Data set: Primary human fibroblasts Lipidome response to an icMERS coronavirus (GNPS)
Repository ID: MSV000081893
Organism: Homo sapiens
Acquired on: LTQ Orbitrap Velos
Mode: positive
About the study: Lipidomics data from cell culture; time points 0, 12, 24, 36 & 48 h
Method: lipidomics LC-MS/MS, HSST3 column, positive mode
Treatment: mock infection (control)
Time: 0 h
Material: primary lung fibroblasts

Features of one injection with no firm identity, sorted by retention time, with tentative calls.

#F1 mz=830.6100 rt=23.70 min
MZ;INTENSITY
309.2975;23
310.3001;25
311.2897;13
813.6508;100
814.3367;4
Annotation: Ion formula probably C42H86NO14+. The selected precursor is its M+2 isotope peak.

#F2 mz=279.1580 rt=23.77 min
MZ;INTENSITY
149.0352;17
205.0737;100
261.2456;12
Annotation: Ion formula C16H23O4+; adduct and structure open. This scan alone may not settle the call. Some main peaks are unassigned, so the spectrum may be mixed.

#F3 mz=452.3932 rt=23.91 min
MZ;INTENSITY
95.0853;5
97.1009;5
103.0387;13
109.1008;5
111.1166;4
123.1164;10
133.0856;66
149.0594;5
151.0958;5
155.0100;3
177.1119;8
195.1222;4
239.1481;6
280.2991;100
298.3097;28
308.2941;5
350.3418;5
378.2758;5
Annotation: Ion formula probably C24H54NO6+.

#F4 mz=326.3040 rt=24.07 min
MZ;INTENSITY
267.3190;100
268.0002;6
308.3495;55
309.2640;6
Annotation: Ion formula C20H40NO2+; adduct and structure open. Some main peaks are unassigned, so the spectrum may be mixed.

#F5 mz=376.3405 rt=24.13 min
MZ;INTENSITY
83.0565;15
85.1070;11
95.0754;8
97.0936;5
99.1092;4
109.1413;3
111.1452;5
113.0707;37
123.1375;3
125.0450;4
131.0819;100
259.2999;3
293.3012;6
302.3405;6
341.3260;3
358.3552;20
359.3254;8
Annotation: Ion formula probably C21H46NO4+. This scan alone may not settle the call. Some main peaks are unassigned, so the spectrum may be mixed.

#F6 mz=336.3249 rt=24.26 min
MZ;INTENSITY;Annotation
95.0853;23;C7H11+
97.1009;16;C7H13+
109.1008;21;C8H13+
111.1165;9;C8H15+
114.0911;10;C6H12NO+
121.1008;11;C9H13+
123.1164;17;C9H15+
128.1066;10;C7H14NO+
135.1163;11;C10H15+
137.1320;9;C10H17+
142.1221;7;C8H16NO+
149.1320;10;C11H17+
156.1377;7;C9H18NO+
161.1320;7;C12H17+
175.1477;7;C13H19+
301.2878;60;C22H37+ (H2O + NH3 lost)
319.2984;100;C22H39O+ (NH3 lost)
336.3256;98;precursor
Annotation: Tentatively the lipid FA 22:2 amide (C22H41NO, [M+H]+).

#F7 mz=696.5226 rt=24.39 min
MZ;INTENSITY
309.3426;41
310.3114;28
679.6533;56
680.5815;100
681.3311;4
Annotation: Ion formula C36H74NO11+; adduct and structure open. This scan alone may not settle the call. Some main peaks are unassigned, so the spectrum may be mixed.

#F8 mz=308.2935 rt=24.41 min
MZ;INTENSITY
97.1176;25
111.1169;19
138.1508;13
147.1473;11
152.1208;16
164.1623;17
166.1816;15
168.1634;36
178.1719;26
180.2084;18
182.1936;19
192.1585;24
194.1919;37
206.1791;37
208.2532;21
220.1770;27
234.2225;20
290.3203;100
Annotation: Ion formula probably C20H38NO+. Some main peaks are unassigned, so the spectrum may be mixed.
